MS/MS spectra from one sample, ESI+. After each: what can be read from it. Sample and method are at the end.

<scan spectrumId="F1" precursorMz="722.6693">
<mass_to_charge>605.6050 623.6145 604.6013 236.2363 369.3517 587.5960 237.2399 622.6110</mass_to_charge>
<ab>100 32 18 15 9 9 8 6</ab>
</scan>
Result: Tentative composition C45H88NO5+. Confidence 0.57. Elutes at 8.5 min.
Annotated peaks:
  m/z 236.2363 C16H30N+
  m/z 369.3517 C27H45+
  m/z 604.6013 C40H78NO2+
  m/z 605.6050 C44H77+
  m/z 622.6110 C40H80NO3+
  m/z 623.6145 C44H79O+ (loss of CH9NO4)

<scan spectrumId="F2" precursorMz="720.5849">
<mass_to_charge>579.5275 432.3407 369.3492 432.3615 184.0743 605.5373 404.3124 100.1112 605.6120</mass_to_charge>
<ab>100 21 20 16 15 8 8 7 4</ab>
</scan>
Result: Tentative composition C45H79NNaO4+. Another ion of the same compound would help confirm this. Elutes at 8.5 min.

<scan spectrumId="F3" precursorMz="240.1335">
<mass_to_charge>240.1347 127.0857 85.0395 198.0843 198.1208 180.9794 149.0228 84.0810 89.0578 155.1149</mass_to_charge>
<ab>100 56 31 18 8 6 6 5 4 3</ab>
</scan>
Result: Small ions: 85.0395 C3H5N2O+, 84.0810 C5H10N+. Elutes at 8.5 min.

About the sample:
Organism or sample type: Homo sapiens
Run details: clinical group: scleroderma, high risk, borderline pulmonary pressures; method: reversed-phase LC-MS, positive mode, QTOF; treatment: rest; material: plasma
Project: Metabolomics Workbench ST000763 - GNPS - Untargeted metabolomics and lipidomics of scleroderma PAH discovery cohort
